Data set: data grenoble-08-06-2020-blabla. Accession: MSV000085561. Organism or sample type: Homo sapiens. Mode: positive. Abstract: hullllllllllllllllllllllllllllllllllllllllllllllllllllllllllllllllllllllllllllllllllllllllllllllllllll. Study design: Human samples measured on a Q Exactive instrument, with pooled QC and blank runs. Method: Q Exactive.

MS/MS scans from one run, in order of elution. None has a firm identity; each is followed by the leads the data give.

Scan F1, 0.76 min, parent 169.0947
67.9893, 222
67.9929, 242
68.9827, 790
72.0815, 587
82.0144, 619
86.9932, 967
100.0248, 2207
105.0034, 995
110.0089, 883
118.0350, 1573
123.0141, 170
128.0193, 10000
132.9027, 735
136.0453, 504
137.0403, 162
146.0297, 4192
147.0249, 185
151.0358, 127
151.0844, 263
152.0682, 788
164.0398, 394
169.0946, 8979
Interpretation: Reads as magnesium adduct ion (MgC7H15NO2+).

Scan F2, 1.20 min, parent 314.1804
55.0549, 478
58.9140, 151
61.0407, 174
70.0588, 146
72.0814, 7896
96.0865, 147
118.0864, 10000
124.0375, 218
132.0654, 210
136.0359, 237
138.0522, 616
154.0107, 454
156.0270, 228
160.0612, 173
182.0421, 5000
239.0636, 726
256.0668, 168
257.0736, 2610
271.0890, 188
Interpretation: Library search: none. No confident formula. Small ions: 118.0864 C5H12NO2+, 72.0814 C4H10N+.

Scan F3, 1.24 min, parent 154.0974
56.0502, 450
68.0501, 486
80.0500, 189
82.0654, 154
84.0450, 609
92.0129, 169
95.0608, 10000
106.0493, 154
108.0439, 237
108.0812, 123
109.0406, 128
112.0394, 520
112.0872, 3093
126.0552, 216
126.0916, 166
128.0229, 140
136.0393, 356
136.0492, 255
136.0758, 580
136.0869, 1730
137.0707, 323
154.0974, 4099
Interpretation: [M+H]+ of C7H11N3O; a weak lead is N-Acetylhistamine, CC(=O)NCCc1c[nH]cn1 or something close to it.
Assigned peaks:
- m/z 154.0974 C7H12N3O+ precursor
- m/z 136.0869 C7H10N3+ (H2O lost)
- m/z 112.0872 C5H10N3+ (C2H2O lost)
- m/z 95.0608 C5H7N2+ (C2H5NO lost)
- m/z 84.0450 C4H6NO+ (C3H6N2 lost)
- m/z 68.0501 C4H6N+ (C3H6N2O lost)
- m/z 56.0502 C3H6N+ (C4H6N2O lost)
Structure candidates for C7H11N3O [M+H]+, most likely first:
- 0.49 N-Acetylhistamine, CC(=O)NCCc1c[nH]cn1
- 0.51 other

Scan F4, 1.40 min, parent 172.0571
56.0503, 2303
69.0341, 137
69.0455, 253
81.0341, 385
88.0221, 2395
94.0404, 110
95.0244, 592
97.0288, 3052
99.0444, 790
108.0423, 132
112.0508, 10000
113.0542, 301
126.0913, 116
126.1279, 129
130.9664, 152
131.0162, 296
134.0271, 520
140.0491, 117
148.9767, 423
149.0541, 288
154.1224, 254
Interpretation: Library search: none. No confident formula. Small ions: 99.0444 C5H7O2+, 97.0288 C5H5O2+.

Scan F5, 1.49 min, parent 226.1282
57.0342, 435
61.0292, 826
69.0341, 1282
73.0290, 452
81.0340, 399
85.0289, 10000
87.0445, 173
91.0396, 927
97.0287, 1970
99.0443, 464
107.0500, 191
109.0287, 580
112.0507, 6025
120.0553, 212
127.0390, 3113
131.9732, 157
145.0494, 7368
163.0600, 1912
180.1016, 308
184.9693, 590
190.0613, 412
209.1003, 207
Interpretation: [M+NH4]+ of C8H16O6; a weak lead is Eleutheroside C, CCOC1OC(CO)C(O)C(O)C1O or something close to it. Likely class: Organooxygen compounds.
Assigned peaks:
- m/z 163.0600 C6H11O5+ (C2H9NO lost)
- m/z 145.0494 C6H9O4+ (C2H11NO2 lost)
- m/z 127.0390 C6H7O3+ (C2H13NO3 lost)
- m/z 109.0287 C6H5O2+
- m/z 99.0443 C5H7O2+
- m/z 97.0287 C5H5O2+
- m/z 91.0396 C3H7O3+
- m/z 85.0289 C4H5O2+
- m/z 73.0290 C3H5O2+
- m/z 69.0341 C4H5O+
- m/z 61.0292 C2H5O2+
- m/z 57.0342 C3H5O+
Structure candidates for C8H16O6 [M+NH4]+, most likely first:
- 0.61 Eleutheroside C, CCOC1OC(CO)C(O)C(O)C1O
- 0.05 5-ethoxy-2-(hydroxymethyl)oxane-3,4,5-triol, CCOC1(O)COC(CO)C(O)C1O
- 0.34 other

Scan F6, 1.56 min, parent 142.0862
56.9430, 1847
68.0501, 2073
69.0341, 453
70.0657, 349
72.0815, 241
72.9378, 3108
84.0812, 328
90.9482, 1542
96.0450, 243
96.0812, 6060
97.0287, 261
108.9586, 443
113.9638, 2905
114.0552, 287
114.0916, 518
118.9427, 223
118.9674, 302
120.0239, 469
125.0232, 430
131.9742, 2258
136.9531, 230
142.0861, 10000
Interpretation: Tentative composition C7H12NO2+. Possibly formed in the source.

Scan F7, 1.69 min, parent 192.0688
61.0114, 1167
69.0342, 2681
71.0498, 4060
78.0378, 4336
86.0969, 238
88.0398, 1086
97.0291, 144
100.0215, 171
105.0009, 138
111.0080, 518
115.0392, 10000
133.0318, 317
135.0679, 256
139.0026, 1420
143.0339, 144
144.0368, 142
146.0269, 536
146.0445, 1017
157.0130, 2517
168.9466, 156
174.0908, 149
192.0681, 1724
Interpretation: C7H14NO3S+; most likely C7H13NO3S as [M+H]+. No structure assigned.
Assigned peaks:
- m/z 192.0681 C7H14NO3S+ precursor
- m/z 146.0269 C5H8NO2S+ (C2H6O lost)
- m/z 115.0392 C5H7O3+ (C2H7NS lost)
- m/z 88.0398 C3H6NO2+
- m/z 78.0378 C2H8NS+
- m/z 71.0498 C4H7O+
- m/z 69.0342 C4H5O+
- m/z 61.0114 C2H5S+

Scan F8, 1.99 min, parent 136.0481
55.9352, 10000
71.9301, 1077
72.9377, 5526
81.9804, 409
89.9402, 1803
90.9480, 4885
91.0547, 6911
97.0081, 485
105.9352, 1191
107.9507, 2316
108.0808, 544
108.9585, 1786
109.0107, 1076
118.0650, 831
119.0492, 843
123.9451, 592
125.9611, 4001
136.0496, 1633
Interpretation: Reads as inorganic or metal-containing ion.

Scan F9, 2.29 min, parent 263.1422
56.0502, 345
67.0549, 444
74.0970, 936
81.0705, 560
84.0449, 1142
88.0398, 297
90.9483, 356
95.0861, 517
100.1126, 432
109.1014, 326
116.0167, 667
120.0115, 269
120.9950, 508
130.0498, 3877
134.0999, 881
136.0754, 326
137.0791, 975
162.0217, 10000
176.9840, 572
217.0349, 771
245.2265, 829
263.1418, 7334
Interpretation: [M+H]+ of C11H22N2O3S; best candidate, uncertain: 2-acetamido-3-[2-(diethylamino)ethylsulfanyl]propanoic acid, CCN(CC)CCSCC(NC(C)=O)C(=O)O. Likely class: Carboxylic acids and derivatives.
Assigned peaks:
- m/z 263.1418 C11H23N2O3S+ precursor
- m/z 162.0217 C5H8NO3S+
- m/z 134.0999 C6H16NS+
- m/z 130.0498 C5H8NO3+
- m/z 120.9950 C3H5O3S+
- m/z 116.0167 C4H6NOS+
- m/z 100.1126 C6H14N+
- m/z 95.0861 C7H11+
- m/z 84.0449 C4H6NO+
- m/z 81.0705 C6H9+
- m/z 74.0970 C4H12N+
- m/z 67.0549 C5H7+
Structure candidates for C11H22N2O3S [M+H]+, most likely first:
- 0.55 2-acetamido-3-[2-(diethylamino)ethylsulfanyl]propanoic acid, CCN(CC)CCSCC(NC(C)=O)C(=O)O
- 0.45 other

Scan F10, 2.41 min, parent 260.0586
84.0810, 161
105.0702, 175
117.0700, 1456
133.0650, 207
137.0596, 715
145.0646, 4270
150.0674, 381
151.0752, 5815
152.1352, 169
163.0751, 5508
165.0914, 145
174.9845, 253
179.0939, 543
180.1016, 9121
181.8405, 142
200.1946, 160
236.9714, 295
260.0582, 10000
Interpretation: Tentative composition C10H14NO5S+.
Assigned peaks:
- m/z 260.0582 C10H14NO5S+ precursor
- m/z 180.1016 C10H14NO2+ (SO3 lost)
- m/z 163.0751 C10H11O2+ (H3NO3S lost)
- m/z 151.0752 C9H11O2+
- m/z 137.0596 C8H9O2+
- m/z 117.0700 C9H9+

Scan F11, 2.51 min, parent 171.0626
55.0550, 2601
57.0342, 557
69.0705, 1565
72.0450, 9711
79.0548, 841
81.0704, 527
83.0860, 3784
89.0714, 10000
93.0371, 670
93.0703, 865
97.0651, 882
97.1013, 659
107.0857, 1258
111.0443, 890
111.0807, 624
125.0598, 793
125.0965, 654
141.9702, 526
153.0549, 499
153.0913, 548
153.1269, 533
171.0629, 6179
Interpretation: C6H12NaO4+; most likely C6H12O4 as [M+Na]+. No structure assigned.

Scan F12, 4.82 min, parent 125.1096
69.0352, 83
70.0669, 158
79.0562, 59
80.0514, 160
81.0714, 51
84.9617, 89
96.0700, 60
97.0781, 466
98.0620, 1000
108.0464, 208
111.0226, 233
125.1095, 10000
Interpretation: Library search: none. No confident formula. Losses from the precursor: C2H4 to 97.0781, C2H7N to 80.0514.

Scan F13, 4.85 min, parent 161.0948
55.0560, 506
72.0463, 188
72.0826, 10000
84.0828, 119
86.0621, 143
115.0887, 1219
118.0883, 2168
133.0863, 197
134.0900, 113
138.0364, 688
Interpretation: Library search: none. No confident formula. Losses from the precursor: HNCO to 118.0883, CH2O2 to 115.0887.

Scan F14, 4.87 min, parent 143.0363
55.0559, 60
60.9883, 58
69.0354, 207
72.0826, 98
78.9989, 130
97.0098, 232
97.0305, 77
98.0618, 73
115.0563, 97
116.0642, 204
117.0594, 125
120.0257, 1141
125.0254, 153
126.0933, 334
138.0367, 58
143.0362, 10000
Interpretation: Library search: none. No confident formula. Losses from the precursor: H2O to 125.0254, C2H2O3 to 69.0354.

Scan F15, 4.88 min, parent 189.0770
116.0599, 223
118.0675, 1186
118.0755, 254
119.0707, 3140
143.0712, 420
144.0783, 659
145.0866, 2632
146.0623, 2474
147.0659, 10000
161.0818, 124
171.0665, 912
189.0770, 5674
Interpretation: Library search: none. No confident formula. Losses from the precursor: C2H2O to 147.0659, CO2 to 145.0866. Small ions: 171.0665 C9H7N4+, 147.0659 C6H11O4+, 145.0866 C7H13O3+, 119.0707 C5H11O3+.
